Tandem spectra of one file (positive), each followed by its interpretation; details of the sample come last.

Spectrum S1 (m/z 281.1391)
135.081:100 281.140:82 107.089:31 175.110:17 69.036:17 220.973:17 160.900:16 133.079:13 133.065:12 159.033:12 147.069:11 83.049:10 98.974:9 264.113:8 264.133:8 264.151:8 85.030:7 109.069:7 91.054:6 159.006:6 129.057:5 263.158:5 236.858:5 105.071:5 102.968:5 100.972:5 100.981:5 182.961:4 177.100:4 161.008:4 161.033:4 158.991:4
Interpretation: Tentative composition C15H21O5+. This scan alone may not settle the call. RT 0.5 min.

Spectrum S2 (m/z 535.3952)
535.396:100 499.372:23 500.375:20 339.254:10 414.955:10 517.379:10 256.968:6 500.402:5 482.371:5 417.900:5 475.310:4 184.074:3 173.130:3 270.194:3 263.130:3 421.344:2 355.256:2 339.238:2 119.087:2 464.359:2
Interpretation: Tentative composition C30H56NaO6+. This ion alone may not settle the call. RT 1.1 min.

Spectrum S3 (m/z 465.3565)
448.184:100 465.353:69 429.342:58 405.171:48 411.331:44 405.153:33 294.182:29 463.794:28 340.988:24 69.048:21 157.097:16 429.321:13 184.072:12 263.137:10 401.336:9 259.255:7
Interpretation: Tentative composition C28H49O5+. The call may need more than this one scan. RT 1.1 min.

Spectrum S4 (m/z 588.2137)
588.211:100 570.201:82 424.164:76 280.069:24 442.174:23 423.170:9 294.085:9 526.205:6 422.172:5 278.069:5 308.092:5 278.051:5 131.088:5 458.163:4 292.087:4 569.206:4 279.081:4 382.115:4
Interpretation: Ranked ion formulas (unconfirmed): C32H34N3O6S+ 0.16. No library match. RT 1.2 min.

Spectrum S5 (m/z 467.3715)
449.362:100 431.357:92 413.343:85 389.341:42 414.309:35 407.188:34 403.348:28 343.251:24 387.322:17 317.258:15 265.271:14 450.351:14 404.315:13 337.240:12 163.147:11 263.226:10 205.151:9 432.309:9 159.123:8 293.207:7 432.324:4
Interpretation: Losses from the precursor: H2O to 449.362, 3 H2O to 413.343. Low-mass fragments fit 163.147 C12H19+, 159.123 C6H15N4O+. No confident formula. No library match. RT 1.2 min.

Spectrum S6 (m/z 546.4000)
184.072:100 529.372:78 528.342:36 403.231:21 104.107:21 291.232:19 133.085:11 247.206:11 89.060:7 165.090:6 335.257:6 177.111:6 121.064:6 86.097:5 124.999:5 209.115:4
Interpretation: Low-mass fragments fit 104.107 C5H14NO+, 89.060 C4H9O2+. Often a marker: 104.107 (choline); isomers are possible. No confident formula. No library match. RT 1.5 min.

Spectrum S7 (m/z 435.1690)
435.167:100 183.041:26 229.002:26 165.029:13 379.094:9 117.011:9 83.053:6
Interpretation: Likely formula C19H32O7P2 ([M+H]+, ion C19H33O7P2+). RT 1.8 min.

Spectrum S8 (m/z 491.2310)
435.168:100[C19H33O7P2+ (C4H8 lost)] 229.002:59[C5H11O6P2+] 183.041:26 165.030:25[C5H10O4P+] 491.229:24[C23H41O7P2+ (precursor)] 379.105:15[C15H25O7P2+] 117.011:7 417.173:5
Interpretation: Tentative composition C23H41O7P2+. RT 1.8 min.

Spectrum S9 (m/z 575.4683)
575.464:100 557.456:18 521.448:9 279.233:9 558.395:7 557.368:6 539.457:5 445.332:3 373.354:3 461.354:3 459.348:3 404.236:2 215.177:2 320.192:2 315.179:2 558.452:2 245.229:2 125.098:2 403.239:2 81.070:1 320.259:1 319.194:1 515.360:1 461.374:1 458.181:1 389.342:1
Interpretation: Tentative composition C36H63O5+. This scan alone may not settle the call. RT 2.0 min.

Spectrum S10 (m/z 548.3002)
531.273:100[C33H39O6+ (NH3 lost)] 119.085:67[C9H11+] 263.127:25[C15H19O4+] 397.201:21[C24H29O5+] 548.300:20[C33H42NO6+ (precursor)] 133.064:17[C9H9O+] 411.181:12[C24H27O6+] 307.117:8[C16H19O6+] 235.147:4[C18H19+]
Interpretation: Likely formula C33H38O6 ([M+NH4]+, ion C33H42NO6+). RT 2.2 min.

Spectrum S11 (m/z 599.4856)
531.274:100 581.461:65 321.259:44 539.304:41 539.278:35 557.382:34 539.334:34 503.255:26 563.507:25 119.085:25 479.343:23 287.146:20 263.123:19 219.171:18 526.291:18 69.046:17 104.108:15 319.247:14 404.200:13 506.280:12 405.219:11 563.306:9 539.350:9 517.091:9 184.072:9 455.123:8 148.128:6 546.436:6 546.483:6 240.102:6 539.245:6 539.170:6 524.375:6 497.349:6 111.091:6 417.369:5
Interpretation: Low-mass fragments fit 119.085 C9H11+, 111.091 C6H11N2+, 69.046 C3H5N2+. No confident formula. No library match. RT 2.2 min.

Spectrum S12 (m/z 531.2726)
531.273:100[C33H39O6+ (precursor)] 119.086:68[C9H11+] 472.308:21 471.298:15 133.064:15[C9H9O+] 397.196:11[C31H25+] 263.128:7[C15H19O4+] 307.120:5 411.178:5[C24H27O6+] 471.324:5 279.121:5[C15H19O5+] 235.147:4[C18H19+] 91.058:4 342.309:4 237.154:3 347.314:3 135.080:3[C9H11O+]
Interpretation: Tentative composition C33H39O6+. This ion alone may not settle the call. RT 2.3 min.

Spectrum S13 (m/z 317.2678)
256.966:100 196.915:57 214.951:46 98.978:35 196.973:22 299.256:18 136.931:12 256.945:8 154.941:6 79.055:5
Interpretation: Tentative composition C18H37O4+. The call may need more than this one scan. Much of the strong signal is not assigned to this ion. RT 2.6 min.

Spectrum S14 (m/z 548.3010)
531.273:100[C33H39O6+ (NH3 lost)] 119.085:43[C9H11+] 263.127:10[C15H19O4+] 397.199:10[C24H29O5+] 133.065:9[C9H9O+] 411.178:8[C24H27O6+] 548.306:6[C33H42NO6+ (precursor)] 307.116:4[C16H19O6+]
Interpretation: Likely formula C33H38O6 ([M+NH4]+, ion C33H42NO6+). RT 2.6 min.

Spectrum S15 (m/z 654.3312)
637.305:100[C33H51O8P2+ (NH3 lost)] 581.243:47[C29H43O8P2+ (C4H11N lost)] 654.332:14[C33H54NO8P2+ (precursor)] 525.180:13[C25H35O8P2+]
Interpretation: Tentative composition C33H54NO8P2+. RT 2.8 min.
Structure candidates for C33H50O8P2 [M+NH4]+, most likely first: 0.38 CC(C)(C)c1ccc(OP2(=O)OCC3(CO2)COP(=O)(Oc2ccc(C(C)(C)C)cc2C(C)(C)C)OC3)c(C(C)(C)C)c1 | 0.62 not listed

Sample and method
Organism or sample type: Homo sapiens
Time: visit 3
Clinical group: metabolic syndrome
Material: plasma
Study: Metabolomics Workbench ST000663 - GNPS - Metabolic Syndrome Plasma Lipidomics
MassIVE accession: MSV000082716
